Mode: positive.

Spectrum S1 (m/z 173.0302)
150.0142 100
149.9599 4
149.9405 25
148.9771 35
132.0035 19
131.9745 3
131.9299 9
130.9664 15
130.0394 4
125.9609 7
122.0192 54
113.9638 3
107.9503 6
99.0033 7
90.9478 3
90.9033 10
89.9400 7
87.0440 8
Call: Likely inorganic or metal-containing ion. This scan alone may not settle the call. Confidence 0.78. tR 168 s.

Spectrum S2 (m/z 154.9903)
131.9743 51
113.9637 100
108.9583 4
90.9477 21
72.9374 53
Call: Likely inorganic or metal-containing ion. Confidence 0.80. tR 169 s.

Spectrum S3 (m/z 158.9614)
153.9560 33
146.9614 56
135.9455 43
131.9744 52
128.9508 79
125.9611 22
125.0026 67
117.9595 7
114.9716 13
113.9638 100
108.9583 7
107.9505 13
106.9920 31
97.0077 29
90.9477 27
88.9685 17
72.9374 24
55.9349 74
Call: Likely inorganic or metal-containing ion. Confidence 0.80. tR 172 s.

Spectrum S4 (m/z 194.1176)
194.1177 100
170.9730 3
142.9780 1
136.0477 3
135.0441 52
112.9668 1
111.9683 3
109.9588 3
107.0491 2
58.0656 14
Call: [M]+ of C11H16NO2; best candidate, uncertain: (4-carboxyphenyl)methyl-trimethylazanium, C[N+](C)(C)Cc1ccc(C(=O)O)cc1. Confidence 0.57. tR 173 s.
Peak formulas, by exact mass: 58.0656 C3H8N+; 107.0491 C7H7O+ loss of C4H9NO; 135.0441 C8H7O2+ loss of C3H9N; 194.1177 C11H16NO2+ precursor
Chance of each structure for C11H16NO2 [M]+: (4-carboxyphenyl)methyl-trimethylazanium, C[N+](C)(C)Cc1ccc(C(=O)O)cc1 (57%); (3-carboxyphenyl)methyl-trimethylazanium, C[N+](C)(C)Cc1cccc(C(=O)O)c1 (6%); not listed (37%)

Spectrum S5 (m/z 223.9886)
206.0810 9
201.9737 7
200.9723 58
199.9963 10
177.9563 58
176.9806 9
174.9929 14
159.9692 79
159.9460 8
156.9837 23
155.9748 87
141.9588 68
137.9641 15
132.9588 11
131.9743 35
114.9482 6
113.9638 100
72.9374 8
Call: Likely inorganic or metal-containing ion. Confidence 0.80. tR 178 s.

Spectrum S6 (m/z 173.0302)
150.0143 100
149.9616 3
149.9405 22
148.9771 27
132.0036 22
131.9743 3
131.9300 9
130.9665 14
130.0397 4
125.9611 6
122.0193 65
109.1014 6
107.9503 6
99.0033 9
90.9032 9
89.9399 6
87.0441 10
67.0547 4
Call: Likely inorganic or metal-containing ion. This scan alone may not settle the call. Confidence 0.78. tR 179 s.

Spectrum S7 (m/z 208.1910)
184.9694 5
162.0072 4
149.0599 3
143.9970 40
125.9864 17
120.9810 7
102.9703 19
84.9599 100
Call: Best ion formula, uncertain: C10H26NO3+. The call may need more than this one scan. Much of the strong signal is not assigned to this ion. tR 181 s.

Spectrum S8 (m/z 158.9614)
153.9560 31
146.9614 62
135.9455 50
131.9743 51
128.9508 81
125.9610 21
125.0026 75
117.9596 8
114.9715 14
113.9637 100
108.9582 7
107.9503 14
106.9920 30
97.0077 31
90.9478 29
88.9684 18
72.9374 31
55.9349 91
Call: Likely inorganic or metal-containing ion. Confidence 0.80. tR 183 s.

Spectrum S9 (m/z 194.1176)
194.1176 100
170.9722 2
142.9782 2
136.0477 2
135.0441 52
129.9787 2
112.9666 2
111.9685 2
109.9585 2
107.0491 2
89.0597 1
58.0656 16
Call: [M]+ of C11H16NO2; best candidate, uncertain: (4-carboxyphenyl)methyl-trimethylazanium, C[N+](C)(C)Cc1ccc(C(=O)O)cc1. Confidence 0.57. tR 184 s.
Peak formulas, by exact mass: 58.0656 C3H8N+; 107.0491 C7H7O+ loss of C4H9NO; 135.0441 C8H7O2+ loss of C3H9N; 194.1176 C11H16NO2+ precursor
Chance of each structure for C11H16NO2 [M]+: (4-carboxyphenyl)methyl-trimethylazanium, C[N+](C)(C)Cc1ccc(C(=O)O)cc1 (57%); (3-carboxyphenyl)methyl-trimethylazanium, C[N+](C)(C)Cc1cccc(C(=O)O)c1 (6%); not listed (37%)

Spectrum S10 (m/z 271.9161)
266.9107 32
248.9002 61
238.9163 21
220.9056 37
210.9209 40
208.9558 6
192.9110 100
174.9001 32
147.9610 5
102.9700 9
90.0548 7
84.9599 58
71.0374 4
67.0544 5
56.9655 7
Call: Likely inorganic or metal-containing ion. Confidence 0.80. tR 187 s.

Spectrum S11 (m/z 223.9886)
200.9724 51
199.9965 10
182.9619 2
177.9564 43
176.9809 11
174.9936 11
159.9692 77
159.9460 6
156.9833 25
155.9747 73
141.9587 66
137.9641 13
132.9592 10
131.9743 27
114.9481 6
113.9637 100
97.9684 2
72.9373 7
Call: Likely inorganic or metal-containing ion. Confidence 0.80. tR 188 s.

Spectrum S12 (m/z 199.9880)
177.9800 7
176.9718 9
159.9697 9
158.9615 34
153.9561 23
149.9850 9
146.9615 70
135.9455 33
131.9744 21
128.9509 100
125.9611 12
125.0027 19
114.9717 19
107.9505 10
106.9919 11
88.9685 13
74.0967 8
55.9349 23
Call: Likely inorganic or metal-containing ion. Confidence 0.80. tR 189 s.

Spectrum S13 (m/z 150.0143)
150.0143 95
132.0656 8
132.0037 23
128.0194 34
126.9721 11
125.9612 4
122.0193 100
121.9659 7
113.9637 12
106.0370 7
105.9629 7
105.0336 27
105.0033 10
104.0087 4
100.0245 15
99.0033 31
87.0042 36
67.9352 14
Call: Mass differences fit H2O to 132.0037, CO to 122.0193. No formula scored well. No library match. tR 190 s.

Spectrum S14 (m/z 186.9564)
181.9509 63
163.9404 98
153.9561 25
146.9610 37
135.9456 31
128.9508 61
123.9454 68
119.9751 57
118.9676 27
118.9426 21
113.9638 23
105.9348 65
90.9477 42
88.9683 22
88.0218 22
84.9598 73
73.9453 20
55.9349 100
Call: Likely inorganic or metal-containing ion. Confidence 0.80. tR 191 s.

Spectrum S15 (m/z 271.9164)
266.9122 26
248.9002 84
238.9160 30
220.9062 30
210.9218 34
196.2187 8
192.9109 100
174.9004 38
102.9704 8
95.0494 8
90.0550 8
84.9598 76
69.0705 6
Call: Likely inorganic or metal-containing ion. Confidence 0.80. tR 198 s.

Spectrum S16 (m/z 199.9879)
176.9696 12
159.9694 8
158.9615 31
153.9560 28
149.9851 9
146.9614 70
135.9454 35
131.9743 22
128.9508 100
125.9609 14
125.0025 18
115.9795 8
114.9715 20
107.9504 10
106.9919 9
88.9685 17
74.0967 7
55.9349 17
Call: Likely inorganic or metal-containing ion. Confidence 0.80. tR 200 s.

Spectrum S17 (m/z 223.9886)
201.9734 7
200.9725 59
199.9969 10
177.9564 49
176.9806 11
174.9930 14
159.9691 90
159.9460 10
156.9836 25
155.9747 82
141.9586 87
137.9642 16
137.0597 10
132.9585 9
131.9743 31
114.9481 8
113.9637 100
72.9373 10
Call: Likely inorganic or metal-containing ion. Confidence 0.80. tR 200 s.

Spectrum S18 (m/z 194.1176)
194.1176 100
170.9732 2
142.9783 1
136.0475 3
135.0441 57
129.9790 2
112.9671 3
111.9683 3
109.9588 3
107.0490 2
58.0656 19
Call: [M]+ of C11H16NO2; best candidate, uncertain: (4-carboxyphenyl)methyl-trimethylazanium, C[N+](C)(C)Cc1ccc(C(=O)O)cc1. Confidence 0.57. tR 205 s.
Peak formulas, by exact mass: 58.0656 C3H8N+; 135.0441 C8H7O2+ loss of C3H9N; 194.1176 C11H16NO2+ precursor
Chance of each structure for C11H16NO2 [M]+: (4-carboxyphenyl)methyl-trimethylazanium, C[N+](C)(C)Cc1ccc(C(=O)O)cc1 (57%); (3-carboxyphenyl)methyl-trimethylazanium, C[N+](C)(C)Cc1cccc(C(=O)O)c1 (6%); not listed (37%)

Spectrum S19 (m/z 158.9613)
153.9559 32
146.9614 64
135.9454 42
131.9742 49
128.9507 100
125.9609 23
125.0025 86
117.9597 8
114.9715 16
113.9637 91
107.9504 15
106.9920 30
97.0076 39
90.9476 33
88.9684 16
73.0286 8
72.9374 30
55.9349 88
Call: Likely inorganic or metal-containing ion. Confidence 0.80. tR 205 s.

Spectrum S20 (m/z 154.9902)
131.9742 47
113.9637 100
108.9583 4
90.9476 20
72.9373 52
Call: Likely inorganic or metal-containing ion. Confidence 0.80. tR 214 s.

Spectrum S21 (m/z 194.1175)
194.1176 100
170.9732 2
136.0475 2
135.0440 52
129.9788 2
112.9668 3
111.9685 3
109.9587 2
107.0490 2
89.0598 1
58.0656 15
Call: [M]+ of C11H16NO2; best candidate, uncertain: (4-carboxyphenyl)methyl-trimethylazanium, C[N+](C)(C)Cc1ccc(C(=O)O)cc1. Confidence 0.57. tR 216 s.
Peak formulas, by exact mass: 58.0656 C3H8N+; 107.0490 C7H7O+ loss of C4H9NO; 135.0440 C8H7O2+ loss of C3H9N; 194.1176 C11H16NO2+ precursor
Chance of each structure for C11H16NO2 [M]+: (4-carboxyphenyl)methyl-trimethylazanium, C[N+](C)(C)Cc1ccc(C(=O)O)cc1 (57%); (3-carboxyphenyl)methyl-trimethylazanium, C[N+](C)(C)Cc1cccc(C(=O)O)c1 (6%); not listed (37%)

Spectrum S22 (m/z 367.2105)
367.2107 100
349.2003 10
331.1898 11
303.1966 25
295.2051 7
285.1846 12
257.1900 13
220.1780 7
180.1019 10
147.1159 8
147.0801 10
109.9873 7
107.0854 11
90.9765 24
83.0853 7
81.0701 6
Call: C20H31O6+; most likely C20H30O6 as [M+H]+. No structure assigned. This scan alone may not settle the call. Confidence 0.72. tR 220 s.
Peak formulas, by exact mass: 81.0701 C6H9+; 83.0853 C6H11+; 107.0854 C8H11+; 147.0801 C10H11O+; 147.1159 C11H15+; 257.1900 C18H25O+; 285.1846 C19H25O2+ loss of CH6O4; 303.1966 C19H27O3+ loss of CH2O2 + H2O; 331.1898 C20H27O4+ loss of 2 H2O; 349.2003 C20H29O5+ loss of H2O; 367.2107 C20H31O6+ precursor

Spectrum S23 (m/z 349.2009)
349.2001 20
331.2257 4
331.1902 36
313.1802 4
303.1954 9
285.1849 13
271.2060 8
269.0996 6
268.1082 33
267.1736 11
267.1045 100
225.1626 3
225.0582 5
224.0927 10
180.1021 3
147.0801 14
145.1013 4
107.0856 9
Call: C20H29O5+; most likely C20H28O5 as [M+H]+. No structure assigned. tR 220 s.

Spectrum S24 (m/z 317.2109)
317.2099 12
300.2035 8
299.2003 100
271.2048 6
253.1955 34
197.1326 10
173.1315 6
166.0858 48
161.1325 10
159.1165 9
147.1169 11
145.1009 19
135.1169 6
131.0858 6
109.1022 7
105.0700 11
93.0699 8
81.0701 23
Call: C20H29O3+; most likely C20H28O3 as [M+H]+. No structure assigned. Confidence 0.82. tR 221 s.
Peak formulas, by exact mass: 81.0701 C6H9+; 93.0699 C7H9+; 105.0700 C8H9+; 109.1022 C8H13+; 131.0858 C10H11+; 135.1169 C10H15+; 145.1009 C11H13+; 147.1169 C11H15+; 159.1165 C12H15+; 161.1325 C12H17+; 197.1326 C15H17+; 253.1955 C19H25+ loss of CH2O2 + H2O; 271.2048 C19H27O+ loss of CH2O2; 299.2003 C20H27O2+ loss of H2O; 317.2099 C20H29O3+ precursor
Chance of each structure for C20H28O3 [M+H]+: CC12CCC(O)CC1=CCC1C2CCC23CC(=O)OC2CCC13 (20%); CC12CCC(O)CC1=CCC1C2CCC2(C)C(C(=O)O)=CCC12 (11%); CC12CCC3C(CC=C4CC(O)CCC43C)C1CC(C=O)C2=O (8%); CC12CCC3C(CC=C4CC(OC=O)CCC43C)C1CCC2=O (4%); not listed (57%)

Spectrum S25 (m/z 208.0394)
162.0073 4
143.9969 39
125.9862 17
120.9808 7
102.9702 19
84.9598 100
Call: Reads as calcium adduct ion (CaC7H10N3O2+). Confidence 0.80. tR 221 s.

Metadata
Source: Mus musculus
MS platform: Q Exactive
Preparation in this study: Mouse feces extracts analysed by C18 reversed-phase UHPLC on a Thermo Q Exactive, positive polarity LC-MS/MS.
Run details: genotype: wild type; material: feces; medium: high-fat diet
Project: SEED - Fpr1
